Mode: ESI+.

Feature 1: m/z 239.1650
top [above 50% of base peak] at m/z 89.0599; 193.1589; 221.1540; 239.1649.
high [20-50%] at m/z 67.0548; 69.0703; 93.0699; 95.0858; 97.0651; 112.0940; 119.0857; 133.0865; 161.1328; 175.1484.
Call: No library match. No confident formula. Precursor loses H2O to 221.1540, CH2O2 to 193.1589, CH2O2 + H2O to 175.1484. By mass alone: 161.1328 C12H17+, 133.0865 C6H13O3+, 119.0857 C9H11+, 97.0651 C6H9O+, 95.0858 C7H11+, 93.0699 C7H9+, 89.0599 C4H9O2+, 69.0703 C5H9+, 67.0548 C5H7+. Possible markers: 133.0865 (polyethylene glycol unit), 89.0599 (polyethylene glycol unit). RT = 193 s

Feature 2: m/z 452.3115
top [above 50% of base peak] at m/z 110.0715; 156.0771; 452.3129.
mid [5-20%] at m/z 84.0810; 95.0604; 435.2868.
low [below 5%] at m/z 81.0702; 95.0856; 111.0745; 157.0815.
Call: Ion C24H42N3O5+, likely [M+H]+ of C24H41N3O5; structure open. Confidence 0.77. RT = 193 s.
Possible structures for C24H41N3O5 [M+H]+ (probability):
O=C(O)CCCCCCCCCCCCCCCCC(=O)NC(Cc1cnc[nH]1)C(=O)O (in silico), p=0.07
O=C(CCCCCCCC1OC1CCCCCCCCO)NC(Cc1cnc[nH]1)C(=O)O (in silico), p=0.05
other, p=0.88
Fragment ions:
84.0810: C5H10N+
95.0604: C5H7N2+
110.0715: C5H8N3+
156.0771: C6H10N3O2+
435.2868: C24H39N2O5+ loss of NH3
452.3129: C24H42N3O5+ (precursor)

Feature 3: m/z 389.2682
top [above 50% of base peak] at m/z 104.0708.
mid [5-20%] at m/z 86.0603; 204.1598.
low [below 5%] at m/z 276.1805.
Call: The ion is C24H37O4+. This scan alone may not settle the call. Some main peaks are unassigned, so the spectrum may be mixed. RT = 194 s

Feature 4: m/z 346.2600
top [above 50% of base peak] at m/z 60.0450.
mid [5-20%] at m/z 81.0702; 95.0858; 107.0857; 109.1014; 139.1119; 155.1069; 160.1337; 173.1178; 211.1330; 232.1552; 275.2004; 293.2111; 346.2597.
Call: Tentative composition C18H36NO5+. This scan alone may not settle the call. Confidence 0.89. RT = 194 s.
Fragment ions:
60.0450: C2H6NO+
81.0702: C6H9+
95.0858: C7H11+
107.0857: C8H11+
109.1014: C8H13+
139.1119: C9H15O+
155.1069: C9H15O2+ loss of C9H21NO3
160.1337: C8H18NO2+ loss of C10H18O3
173.1178: C9H17O3+ loss of C9H19NO2
232.1552: C11H22NO4+ loss of C7H14O
275.2004: C18H27O2+ loss of H9NO3
293.2111: C18H29O3+ loss of 2 H2O + NH3
346.2597: C18H36NO5+ (precursor)

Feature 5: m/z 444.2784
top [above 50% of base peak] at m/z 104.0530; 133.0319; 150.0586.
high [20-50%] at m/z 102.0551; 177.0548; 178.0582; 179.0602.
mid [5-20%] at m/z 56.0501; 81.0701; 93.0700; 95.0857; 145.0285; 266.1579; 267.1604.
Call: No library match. Tentative formulas, best first: C23H42NO5S+ 0.37. By mass alone: 102.0551 C4H8NO2+, 95.0857 C7H11+, 93.0700 C7H9+, 81.0701 C6H9+, 56.0501 C3H6N+. RT = 194 s

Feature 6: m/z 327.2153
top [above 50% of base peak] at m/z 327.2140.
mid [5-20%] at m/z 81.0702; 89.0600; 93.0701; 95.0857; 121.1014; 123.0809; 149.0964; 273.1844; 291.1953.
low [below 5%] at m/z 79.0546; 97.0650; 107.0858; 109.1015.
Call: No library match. No confident formula. Precursor loses 2 H2O to 291.1953, 3 H2O to 273.1844. By mass alone: 149.0964 C10H13O+, 123.0809 C8H11O+, 109.1015 C8H13+, 107.0858 C8H11+, 97.0650 C6H9O+, 95.0857 C7H11+, 93.0701 C7H9+, 89.0600 C4H9O2+, 81.0702 C6H9+, 79.0546 C6H7+. Possible markers: 89.0600 (polyethylene glycol unit). RT = 195 s

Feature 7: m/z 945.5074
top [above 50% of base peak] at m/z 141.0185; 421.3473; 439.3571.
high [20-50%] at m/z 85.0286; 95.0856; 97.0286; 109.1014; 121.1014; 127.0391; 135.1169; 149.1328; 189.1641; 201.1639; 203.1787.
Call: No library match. No confident formula. By mass alone: 149.1328 C11H17+, 135.1169 C10H15+, 109.1014 C8H13+, 97.0286 C5H5O2+, 95.0856 C7H11+, 85.0286 C4H5O2+. RT = 195 s

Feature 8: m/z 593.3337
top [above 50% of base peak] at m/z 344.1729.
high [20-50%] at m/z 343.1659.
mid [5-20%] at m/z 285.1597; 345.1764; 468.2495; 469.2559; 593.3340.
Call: Ion C33H45N4O6+, likely [M+H]+ of C33H44N4O6; structure open. Likely class: Tetrapyrroles and derivatives. Confidence 0.74. RT = 196 s.
Possible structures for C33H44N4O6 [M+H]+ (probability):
CCC1=C(C)C(Cc2[nH]c(C=C3N=C(CC4NC(=O)C(C)C4CC)C(C)=C3CCC(=O)O)c(CCC(=O)O)c2C)NC1=O (in silico), p=0.16
other, p=0.84
Fragment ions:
285.1597: C17H21N2O2+
343.1659: C19H23N2O4+
344.1729: C19H24N2O4+•
468.2495: C26H34N3O5+ loss of C7H11NO
593.3340: C33H45N4O6+ (precursor)

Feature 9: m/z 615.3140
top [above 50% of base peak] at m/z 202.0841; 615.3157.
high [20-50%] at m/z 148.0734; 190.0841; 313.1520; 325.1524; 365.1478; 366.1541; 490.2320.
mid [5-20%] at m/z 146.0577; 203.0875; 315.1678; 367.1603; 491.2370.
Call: Tentatively Urobilinogen, CCC1=C(C)C(Cc2[nH]c(Cc3[nH]c(CC4NC(=O)C(C)=C4CC)c(C)c3CCC(=O)O)c(CCC(=O)O)c2C)NC1=O (C33H44N4O6, [M+Na]+). Likely class: Tetrapyrroles and derivatives. Confidence 0.63. RT = 196 s.
Possible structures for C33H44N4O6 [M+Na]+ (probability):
Urobilinogen, CCC1=C(C)C(Cc2[nH]c(Cc3[nH]c(CC4NC(=O)C(C)=C4CC)c(C)c3CCC(=O)O)c(CCC(=O)O)c2C)NC1=O, p=0.63
CCC1=C(C)C(Cc2[nH]c(Cc3[nH]c(CC4NC(=O)C(CC)=C4C)c(C)c3CCC(=O)O)c(CCC(=O)O)c2C)NC1=O, p=0.04
other, p=0.33
Fragment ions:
146.0577: C7H9NNaO+
148.0734: C7H11NNaO+
190.0841: C9H13NNaO2+
202.0841: C10H13NNaO2+
491.2370: C26H34N3NaO5+•
615.3157: C33H44N4NaO6+ (precursor)

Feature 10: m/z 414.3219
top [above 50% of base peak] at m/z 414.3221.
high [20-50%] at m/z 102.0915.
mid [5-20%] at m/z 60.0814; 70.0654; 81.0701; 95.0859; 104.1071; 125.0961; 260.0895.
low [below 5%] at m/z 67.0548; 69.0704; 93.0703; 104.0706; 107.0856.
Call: Tentative composition C23H44NO5+. Confidence 0.50. RT = 196 s.
Fragment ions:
60.0814: C3H10N+
67.0548: C5H7+
69.0704: C5H9+
70.0654: C4H8N+
81.0701: C6H9+
93.0703: C7H9+
95.0859: C7H11+
102.0915: C5H12NO+
104.0706: C4H10NO2+
104.1071: C5H14NO+
107.0856: C8H11+
125.0961: C8H13O+
414.3221: C23H44NO5+ (precursor)

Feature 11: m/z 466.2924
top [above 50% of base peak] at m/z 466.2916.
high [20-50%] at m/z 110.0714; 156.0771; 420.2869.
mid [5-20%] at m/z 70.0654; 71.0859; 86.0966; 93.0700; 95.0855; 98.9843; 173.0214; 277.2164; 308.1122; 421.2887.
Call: Tentative composition C24H40N3O6+. Confidence 0.64. RT = 197 s.
Fragment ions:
70.0654: C4H8N+
71.0859: C5H11+
86.0966: C5H12N+
93.0700: C7H9+
95.0855: C7H11+
110.0714: C5H8N3+
156.0771: C6H10N3O2+
277.2164: C18H29O2+ loss of C6H11N3O4
308.1122: C15H18NO6+ loss of C9H22N2
420.2869: C23H38N3O4+ loss of CH2O2
466.2916: C24H40N3O6+ (precursor)

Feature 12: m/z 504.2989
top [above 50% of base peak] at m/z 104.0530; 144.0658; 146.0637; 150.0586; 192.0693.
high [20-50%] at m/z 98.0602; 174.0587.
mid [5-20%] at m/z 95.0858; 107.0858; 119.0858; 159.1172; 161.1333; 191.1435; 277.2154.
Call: Ion C25H46NO7S+, likely [M+H]+ of C25H45NO7S; structure open. Confidence 0.73. RT = 197 s.
Fragment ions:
95.0858: C7H11+
98.0602: C5H8NO+
104.0530: C4H10NS+
107.0858: C8H11+
119.0858: C9H11+
144.0658: C6H10NO3+
146.0637: C6H12NOS+
150.0586: C5H12NO2S+
159.1172: C12H15+
161.1333: C12H17+
174.0587: C7H12NO2S+
191.1435: C13H19O+
192.0693: C7H14NO3S+
277.2154: C18H29O2+

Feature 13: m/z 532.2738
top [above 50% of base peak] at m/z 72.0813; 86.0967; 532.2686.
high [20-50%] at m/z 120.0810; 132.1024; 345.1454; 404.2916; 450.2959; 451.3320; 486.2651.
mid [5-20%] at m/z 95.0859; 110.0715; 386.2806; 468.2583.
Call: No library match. No confident formula. Precursor loses CH2O2 + H2O to 468.2583. By mass alone: 132.1024 C6H14NO2+, 120.0810 C8H10N+, 95.0859 C7H11+, 86.0967 C5H12N+, 72.0813 C4H10N+. Possible markers: 120.0810 (phenylalanine immonium), 86.0967 (leucine or isoleucine immonium). RT = 197 s

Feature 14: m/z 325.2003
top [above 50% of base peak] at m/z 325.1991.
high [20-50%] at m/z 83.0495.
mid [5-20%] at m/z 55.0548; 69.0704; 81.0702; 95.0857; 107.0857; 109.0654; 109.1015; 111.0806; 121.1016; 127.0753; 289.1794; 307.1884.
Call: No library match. No confident formula. Precursor loses 2 H2O to 289.1794. By mass alone: 109.1015 C8H13+, 109.0654 C7H9O+, 107.0857 C8H11+, 95.0857 C7H11+, 83.0495 C5H7O+, 81.0702 C6H9+, 69.0704 C5H9+, 55.0548 C4H7+. RT = 199 s

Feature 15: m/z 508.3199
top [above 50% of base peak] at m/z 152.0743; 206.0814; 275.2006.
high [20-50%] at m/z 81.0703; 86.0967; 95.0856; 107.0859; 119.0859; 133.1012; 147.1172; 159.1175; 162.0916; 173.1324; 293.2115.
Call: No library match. Tentative formulas, best first: C27H46N3O4S+ 0.25; C28H47NO5P+ 0.22. By mass alone: 173.1324 C13H17+, 159.1175 C12H15+, 147.1172 C11H15+, 133.1012 C10H13+, 119.0859 C9H11+, 107.0859 C8H11+, 95.0856 C7H11+, 86.0967 C5H12N+, 81.0703 C6H9+. Possible markers: 86.0967 (leucine or isoleucine immonium). RT = 199 s

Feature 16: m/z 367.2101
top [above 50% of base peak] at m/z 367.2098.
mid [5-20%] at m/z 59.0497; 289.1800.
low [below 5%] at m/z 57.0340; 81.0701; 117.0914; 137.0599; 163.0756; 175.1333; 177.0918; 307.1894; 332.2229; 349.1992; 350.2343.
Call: Ion C18H32NaO6+, likely [M+Na]+ of C18H32O6; structure open. Confidence 0.78. RT = 199 s.
Fragment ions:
57.0340: C3H5O+
59.0497: C3H7O+
81.0701: C6H9+
117.0914: C6H13O2+
137.0599: C8H9O2+
163.0756: C10H11O2+
175.1333: C9H19O3+ loss of C9H13NaO3
177.0918: C11H13O2+ loss of C7H19NaO4
289.1800: C18H25O3+ loss of H7NaO3
307.1894: C16H28NaO4+ loss of C2H4O2
349.1992: C18H30NaO5+ loss of H2O
367.2098: C18H32NaO6+ (precursor)

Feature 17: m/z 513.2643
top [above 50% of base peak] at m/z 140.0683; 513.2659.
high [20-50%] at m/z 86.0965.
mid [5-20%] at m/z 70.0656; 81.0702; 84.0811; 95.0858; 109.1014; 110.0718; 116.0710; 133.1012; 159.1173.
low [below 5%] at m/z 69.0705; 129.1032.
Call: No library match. No confident formula. By mass alone: 159.1173 C12H15+, 133.1012 C10H13+, 129.1032 C6H13N2O+, 116.0710 C5H10NO2+, 109.1014 C8H13+, 95.0858 C7H11+, 86.0965 C5H12N+, 84.0811 C5H10N+, 81.0702 C6H9+, 70.0656 C4H8N+, 69.0705 C5H9+. Possible markers: 86.0965 (leucine or isoleucine immonium), 84.0811 (lysine or pipecolate immonium), 70.0656 (proline immonium). RT = 199 s

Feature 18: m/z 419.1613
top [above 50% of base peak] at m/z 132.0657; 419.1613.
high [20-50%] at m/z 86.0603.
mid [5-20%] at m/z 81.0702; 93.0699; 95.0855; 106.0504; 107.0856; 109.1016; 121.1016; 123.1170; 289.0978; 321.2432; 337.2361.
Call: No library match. Tentative formulas, best first: C24H23N2O5+ 0.15. By mass alone: 132.0657 C5H10NO3+, 123.1170 C9H15+, 109.1016 C8H13+, 107.0856 C8H11+, 106.0504 C3H8NO3+, 95.0855 C7H11+, 93.0699 C7H9+, 86.0603 C4H8NO+, 81.0702 C6H9+. RT = 201 s

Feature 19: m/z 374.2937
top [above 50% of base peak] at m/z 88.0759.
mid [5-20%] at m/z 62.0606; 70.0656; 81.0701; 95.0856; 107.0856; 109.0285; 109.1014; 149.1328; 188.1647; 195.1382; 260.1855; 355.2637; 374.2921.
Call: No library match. No confident formula. By mass alone: 149.1328 C11H17+, 109.1014 C8H13+, 107.0856 C8H11+, 95.0856 C7H11+, 88.0759 C4H10NO+, 81.0701 C6H9+, 70.0656 C4H8N+, 62.0606 C2H8NO+. RT = 201 s

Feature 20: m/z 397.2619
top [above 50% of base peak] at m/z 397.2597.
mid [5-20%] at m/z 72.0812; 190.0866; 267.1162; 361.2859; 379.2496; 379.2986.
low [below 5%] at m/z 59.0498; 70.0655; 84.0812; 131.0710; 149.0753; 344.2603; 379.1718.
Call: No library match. No confident formula. Precursor loses HCl to 361.2859. By mass alone: 131.0710 C6H11O3+, 84.0812 C5H10N+, 72.0812 C4H10N+, 70.0655 C4H8N+, 59.0498 C3H7O+. Possible markers: 84.0812 (lysine or pipecolate immonium), 70.0655 (proline immonium). RT = 201 s

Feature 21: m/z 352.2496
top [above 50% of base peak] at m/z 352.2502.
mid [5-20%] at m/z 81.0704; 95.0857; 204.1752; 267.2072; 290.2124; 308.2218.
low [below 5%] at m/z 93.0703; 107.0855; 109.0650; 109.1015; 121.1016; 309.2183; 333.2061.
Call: Tentative composition C20H34NO4+. Confidence 0.76. RT = 202 s.
Fragment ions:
81.0704: C6H9+
93.0703: C7H9+
95.0857: C7H11+
107.0855: C8H11+
109.0650: C7H9O+
109.1015: C8H13+
204.1752: C14H22N+ loss of C6H12O4
290.2124: C18H28NO2+ loss of C2H6O2
308.2218: C18H30NO3+ loss of C2H4O
352.2502: C20H34NO4+ (precursor)

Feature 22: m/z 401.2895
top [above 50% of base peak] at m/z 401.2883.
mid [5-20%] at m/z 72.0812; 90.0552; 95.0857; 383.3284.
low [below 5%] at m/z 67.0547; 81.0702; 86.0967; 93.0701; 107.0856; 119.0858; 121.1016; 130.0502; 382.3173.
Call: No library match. No confident formula. By mass alone: 130.0502 C5H8NO3+, 119.0858 C9H11+, 107.0856 C8H11+, 95.0857 C7H11+, 93.0701 C7H9+, 90.0552 C3H8NO2+, 86.0967 C5H12N+, 81.0702 C6H9+, 72.0812 C4H10N+, 67.0547 C5H7+. Possible markers: 86.0967 (leucine or isoleucine immonium). RT = 202 s

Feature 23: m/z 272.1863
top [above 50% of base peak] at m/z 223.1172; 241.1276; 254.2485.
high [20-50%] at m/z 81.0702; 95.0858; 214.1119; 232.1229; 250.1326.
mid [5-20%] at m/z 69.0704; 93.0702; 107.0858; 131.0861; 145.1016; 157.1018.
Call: Ion C14H26NO4+, likely [M+NH4]+ of C14H22O4; structure open. Some main peaks are unassigned, so the spectrum may be mixed. RT = 203 s

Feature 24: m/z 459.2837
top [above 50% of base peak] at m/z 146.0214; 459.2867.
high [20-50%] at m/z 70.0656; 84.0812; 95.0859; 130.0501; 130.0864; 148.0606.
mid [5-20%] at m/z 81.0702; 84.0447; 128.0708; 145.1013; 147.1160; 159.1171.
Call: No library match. No confident formula. By mass alone: 159.1171 C12H15+, 145.1013 C11H13+, 130.0501 C5H8NO3+, 128.0708 C6H10NO2+, 95.0859 C7H11+, 84.0812 C5H10N+, 84.0447 C4H6NO+, 81.0702 C6H9+, 70.0656 C4H8N+. Possible markers: 84.0812 (lysine or pipecolate immonium), 84.0447 (glutamate or glutamine fragment), 70.0656 (proline immonium). RT = 203 s

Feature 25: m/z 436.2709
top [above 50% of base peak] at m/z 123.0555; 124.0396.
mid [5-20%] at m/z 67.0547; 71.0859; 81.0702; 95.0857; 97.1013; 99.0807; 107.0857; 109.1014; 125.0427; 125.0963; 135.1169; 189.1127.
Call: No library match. Tentative formulas, best first: C25H34N5O2+ 0.18. By mass alone: 135.1169 C10H15+, 124.0396 C6H6NO2+, 123.0555 C6H7N2O+, 109.1014 C8H13+, 107.0857 C8H11+, 99.0807 C6H11O+, 97.1013 C7H13+, 95.0857 C7H11+, 81.0702 C6H9+, 71.0859 C5H11+, 67.0547 C5H7+. RT = 204 s

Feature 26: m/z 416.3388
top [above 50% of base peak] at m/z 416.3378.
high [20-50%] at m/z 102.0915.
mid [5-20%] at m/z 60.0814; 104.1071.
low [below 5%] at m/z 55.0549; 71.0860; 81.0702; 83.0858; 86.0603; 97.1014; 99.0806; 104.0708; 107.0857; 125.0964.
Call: Tentative composition C23H46NO5+. Confidence 0.85. RT = 205 s.
Fragment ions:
55.0549: C4H7+
60.0814: C3H10N+
71.0860: C5H11+
81.0702: C6H9+
83.0858: C6H11+
86.0603: C4H8NO+
97.1014: C7H13+
99.0806: C6H11O+
102.0915: C5H12NO+
104.0708: C4H10NO2+
104.1071: C5H14NO+
107.0857: C8H11+
125.0964: C8H13O+
416.3378: C23H46NO5+ (precursor)

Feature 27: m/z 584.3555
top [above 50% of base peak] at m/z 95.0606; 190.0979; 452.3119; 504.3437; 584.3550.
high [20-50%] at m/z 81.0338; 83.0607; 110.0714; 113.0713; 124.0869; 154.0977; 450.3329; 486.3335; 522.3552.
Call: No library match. Tentative formulas, best first: C29H50N3O9+ 0.70. Top candidate: [M+H]+ of C29H49N3O9. If C29H50N3O9+: fragment formulas: 522.3552 C28H48N3O6+, 504.3437 C28H46N3O5+, 486.3335 C28H44N3O4+, 452.3119 C24H42N3O5+, 450.3329 C25H44N3O4+, 190.0979 C10H12N3O+, 154.0977 C7H12N3O+, 124.0869 C6H10N3+, 113.0713 C5H9N2O+, 110.0714 C5H8N3+, 95.0606 C5H7N2+, 83.0607 C4H7N2+, 81.0338 C5H5O+. Precursor loses C5H8O4 to 452.3119. RT = 205 s

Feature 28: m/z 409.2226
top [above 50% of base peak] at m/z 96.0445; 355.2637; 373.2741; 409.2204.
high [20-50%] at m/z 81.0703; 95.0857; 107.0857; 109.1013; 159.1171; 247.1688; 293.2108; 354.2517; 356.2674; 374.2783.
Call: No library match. No confident formula. Precursor loses C6H10O5 to 247.1688. By mass alone: 159.1171 C12H15+, 109.1013 C8H13+, 107.0857 C8H11+, 96.0445 C5H6NO+, 95.0857 C7H11+, 81.0703 C6H9+. RT = 205 s

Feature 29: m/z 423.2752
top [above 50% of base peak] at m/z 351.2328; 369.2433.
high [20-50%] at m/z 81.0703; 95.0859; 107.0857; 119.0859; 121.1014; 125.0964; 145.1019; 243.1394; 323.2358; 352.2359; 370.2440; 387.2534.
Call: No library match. Tentative formulas, best first: C25H35N4O2+ 0.47. Precursor loses 2 H2O to 387.2534, 3 H2O to 369.2433. By mass alone: 145.1019 C11H13+, 125.0964 C8H13O+, 119.0859 C9H11+, 107.0857 C8H11+, 95.0859 C7H11+, 81.0703 C6H9+. RT = 205 s

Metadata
Species: Mus musculus
Acquired on: Q Exactive
Study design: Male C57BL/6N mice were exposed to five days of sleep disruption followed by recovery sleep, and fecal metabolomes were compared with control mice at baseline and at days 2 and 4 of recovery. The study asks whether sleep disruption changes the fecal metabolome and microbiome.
Method: C18 UHPLC, Q Exactive, positive mode
Strain: C57BL/6N
Material: feces
Dataset: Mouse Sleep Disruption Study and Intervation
Tags: Sleep Disruption
